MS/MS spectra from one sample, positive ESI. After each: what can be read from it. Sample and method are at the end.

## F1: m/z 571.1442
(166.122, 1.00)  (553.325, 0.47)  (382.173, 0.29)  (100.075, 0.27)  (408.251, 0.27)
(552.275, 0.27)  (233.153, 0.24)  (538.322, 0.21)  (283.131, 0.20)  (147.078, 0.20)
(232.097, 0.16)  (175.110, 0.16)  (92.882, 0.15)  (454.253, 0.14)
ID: By mass alone: 166.122 C10H16NO+, 100.075 C5H10NO+. RT = 8.4 min

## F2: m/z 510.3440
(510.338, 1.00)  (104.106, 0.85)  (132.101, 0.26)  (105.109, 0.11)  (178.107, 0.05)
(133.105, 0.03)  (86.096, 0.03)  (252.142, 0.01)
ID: Likely LDGCC 18:4, CCC=CCC=CCC=CCC=CCCCCC(=O)OCC(O)COC(OCC[N+](C)(C)C)C(=O)[O-] or a close isomer (C28H47NO7, [M+H]+). Class: Fatty Acyls. RT = 8.5 min.
Annotated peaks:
- 104.106 C5H14NO+
- 132.101 C6H14NO2+
- 178.107 C7H16NO4+
- 510.338 C28H48NO7+ (precursor)
Candidates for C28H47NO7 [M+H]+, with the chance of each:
- LDGCC 18:4, CCC=CCC=CCC=CCC=CCCCCC(=O)OCC(O)COC(OCC[N+](C)(C)C)C(=O)[O-], p=77%
- none of these, p=23%

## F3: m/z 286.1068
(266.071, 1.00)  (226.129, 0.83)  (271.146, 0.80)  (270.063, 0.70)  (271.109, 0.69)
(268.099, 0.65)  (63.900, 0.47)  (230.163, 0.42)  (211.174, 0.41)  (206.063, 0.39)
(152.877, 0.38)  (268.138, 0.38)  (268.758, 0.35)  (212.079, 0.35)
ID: Best ion formula, uncertain: C16H16NO4+. RT = 8.6 min

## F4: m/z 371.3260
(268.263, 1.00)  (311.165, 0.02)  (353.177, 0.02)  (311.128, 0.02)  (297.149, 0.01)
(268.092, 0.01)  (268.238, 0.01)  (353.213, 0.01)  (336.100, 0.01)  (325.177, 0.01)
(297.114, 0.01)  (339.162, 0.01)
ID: Composition C21H43N2O3+; not identified further. A better scan would help confirm this. RT = 8.6 min.
Annotated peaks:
- 268.263 C17H34NO+

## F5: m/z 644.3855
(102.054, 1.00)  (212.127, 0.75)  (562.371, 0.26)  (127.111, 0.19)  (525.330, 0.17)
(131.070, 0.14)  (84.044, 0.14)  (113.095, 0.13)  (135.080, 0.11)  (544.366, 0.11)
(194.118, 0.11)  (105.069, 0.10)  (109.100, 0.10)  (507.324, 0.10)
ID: By mass alone: 135.080 C9H11O+, 131.070 C6H11O3+, 127.111 C8H15O+, 113.095 C7H13O+, 109.100 C8H13+, 105.069 C8H9+, 102.054 C4H8NO2+, 84.044 C4H6NO+. RT = 8.7 min

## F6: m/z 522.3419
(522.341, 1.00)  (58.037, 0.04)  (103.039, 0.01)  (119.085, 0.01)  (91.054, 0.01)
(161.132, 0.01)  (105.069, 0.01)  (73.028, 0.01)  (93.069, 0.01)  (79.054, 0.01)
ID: By mass alone: 161.132 C12H17+, 119.085 C9H11+, 105.069 C8H9+, 103.039 C4H7O3+, 93.069 C7H9+, 91.054 C7H7+, 79.054 C6H7+, 73.028 C3H5O2+. RT = 8.7 min

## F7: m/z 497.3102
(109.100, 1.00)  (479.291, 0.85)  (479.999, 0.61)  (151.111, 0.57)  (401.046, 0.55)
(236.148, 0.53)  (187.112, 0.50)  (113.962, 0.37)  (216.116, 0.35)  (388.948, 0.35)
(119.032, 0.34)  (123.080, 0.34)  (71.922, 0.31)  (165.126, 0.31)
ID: Best ion formula, uncertain: C27H45O8+. A better scan would help confirm this. RT = 8.7 min

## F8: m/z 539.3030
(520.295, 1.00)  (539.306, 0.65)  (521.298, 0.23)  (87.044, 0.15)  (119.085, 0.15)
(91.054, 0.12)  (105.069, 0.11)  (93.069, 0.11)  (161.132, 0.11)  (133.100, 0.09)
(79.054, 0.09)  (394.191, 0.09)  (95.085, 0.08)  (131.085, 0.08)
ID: By mass alone: 161.132 C12H17+, 133.100 C10H13+, 131.085 C10H11+, 119.085 C9H11+, 105.069 C8H9+, 95.085 C7H11+, 93.069 C7H9+, 91.054 C7H7+, 87.044 C4H7O2+, 79.054 C6H7+. RT = 8.7 min

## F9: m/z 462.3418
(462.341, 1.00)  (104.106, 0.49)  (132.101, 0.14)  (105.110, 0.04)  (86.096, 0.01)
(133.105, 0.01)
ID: [M+H]+ of C24H47NO7; a weak lead is LDGCC 14:0, CCCCCCCCCCCCCC(=O)OCC(O)COC(OCC[N+](C)(C)C)C(=O)[O-] or something close to it. RT = 8.8 min.
Annotated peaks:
- 104.106 C5H14NO+
- 132.101 C6H14NO2+
- 462.341 C24H48NO7+ (precursor)
Candidates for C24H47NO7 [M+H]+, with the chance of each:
- LDGCC 14:0, CCCCCCCCCCCCCC(=O)OCC(O)COC(OCC[N+](C)(C)C)C(=O)[O-], p=63%
- none of these, p=37%

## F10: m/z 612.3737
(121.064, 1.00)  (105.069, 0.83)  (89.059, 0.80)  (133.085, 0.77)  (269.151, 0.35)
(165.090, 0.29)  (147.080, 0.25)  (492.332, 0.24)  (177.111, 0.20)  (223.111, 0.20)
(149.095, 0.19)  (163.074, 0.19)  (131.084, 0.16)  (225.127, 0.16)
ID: Ion C32H54NO10+, likely [M+NH4]+ of C32H50O10; structure open. RT = 8.8 min.
Annotated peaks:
- 89.059 C4H9O2+
- 105.069 C8H9+
- 121.064 C8H9O+
- 131.084 C10H11+
- 133.085 C6H13O3+
- 147.080 C10H11O+
- 149.095 C10H13O+
- 163.074 C10H11O2+
- 165.090 C10H13O2+
- 177.111 C8H17O4+
- 223.111 C16H15O+
- 225.127 C16H17O+
- 269.151 C18H21O2+
Candidates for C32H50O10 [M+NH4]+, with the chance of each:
- CC(c1ccccc1)c1ccc(OCCOCCOCCOCCOCCOCCOCCOCCOCCO)cc1 (in silico), p=9%
- OCCOCCOCCOCCOCCOCCOCCOCCOCCOc1ccccc1CCc1ccccc1 (in silico), p=3%
- none of these, p=88%

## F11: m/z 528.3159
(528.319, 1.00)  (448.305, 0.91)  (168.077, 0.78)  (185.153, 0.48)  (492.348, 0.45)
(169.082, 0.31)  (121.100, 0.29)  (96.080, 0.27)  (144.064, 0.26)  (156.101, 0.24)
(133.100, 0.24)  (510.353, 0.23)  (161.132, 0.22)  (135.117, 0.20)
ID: By mass alone: 161.132 C12H17+, 156.101 C8H14NO2+, 144.064 C6H10NO3+, 135.117 C10H15+, 133.100 C10H13+, 121.100 C9H13+, 96.080 C6H10N+. RT = 8.8 min

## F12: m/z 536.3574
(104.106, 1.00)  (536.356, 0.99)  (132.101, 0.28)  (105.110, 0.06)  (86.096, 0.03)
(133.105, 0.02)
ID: Tentative formulas, best first: C30H50NO7+ (82% of fragment height). The first would be C30H49NO7 as [M+H]+. If C30H50NO7+: assigned ions: 132.101 C6H14NO2+, 104.106 C5H14NO+. RT = 8.9 min

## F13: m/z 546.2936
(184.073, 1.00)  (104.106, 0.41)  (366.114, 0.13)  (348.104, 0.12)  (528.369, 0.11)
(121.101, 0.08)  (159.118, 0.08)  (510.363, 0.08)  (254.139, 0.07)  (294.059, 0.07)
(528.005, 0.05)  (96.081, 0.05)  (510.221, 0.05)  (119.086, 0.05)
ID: By mass alone: 104.106 C5H14NO+, 96.081 C6H10N+. RT = 8.9 min

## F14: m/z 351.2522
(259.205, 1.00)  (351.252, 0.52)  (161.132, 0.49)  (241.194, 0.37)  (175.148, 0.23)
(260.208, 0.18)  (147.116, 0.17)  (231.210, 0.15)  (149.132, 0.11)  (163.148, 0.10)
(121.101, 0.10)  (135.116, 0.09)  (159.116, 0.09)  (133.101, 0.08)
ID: Likely the lipid MG 18:4 (C21H34O4, [M+H]+). RT = 9.0 min.
Annotated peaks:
- 121.101 C9H13+
- 133.101 C10H13+
- 135.116 C10H15+
- 147.116 C11H15+
- 149.132 C11H17+
- 159.116 C12H15+
- 161.132 C12H17+
- 163.148 C12H19+
- 175.148 C13H19+
- 231.210 C17H27+
- 241.194 C18H25+
- 259.205 C18H27O+
- 351.252 C21H35O4+ (precursor)

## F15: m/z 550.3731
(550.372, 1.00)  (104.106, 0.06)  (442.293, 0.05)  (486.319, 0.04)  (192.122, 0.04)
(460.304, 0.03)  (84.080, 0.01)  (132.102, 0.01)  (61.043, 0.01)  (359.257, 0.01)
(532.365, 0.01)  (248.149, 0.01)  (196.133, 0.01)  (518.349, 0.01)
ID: Best ion formula, uncertain: C31H52NO7+. RT = 9.0 min.
Annotated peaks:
- 84.080 C5H10N+
- 104.106 C5H14NO+
- 132.102 C6H14NO2+
- 192.122 C8H18NO4+
- 359.257 C23H35O3+
- 460.304 C27H42NO5+
- 486.319 C29H44NO5+
- 550.372 C31H52NO7+ (precursor)

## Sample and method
Source given for the study: environmental samples
Acquired on: LTQ Orbitrap Elite
Preparation in this study: Seawater dissolved organic matter extracted by PPL solid-phase extraction; DDA LC-MS/MS in positive mode on an LTQ Orbitrap Elite.
Study design: Marine dissolved organic matter was collected from a pier over a diel cycle in 2022 and profiled by non-targeted LC-MS/MS in positive mode.
Method: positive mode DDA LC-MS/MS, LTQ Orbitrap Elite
Extract: PPL solid-phase extraction
Material: seawater dissolved organic matter
Setting: coastal pier, diel sampling
Dataset: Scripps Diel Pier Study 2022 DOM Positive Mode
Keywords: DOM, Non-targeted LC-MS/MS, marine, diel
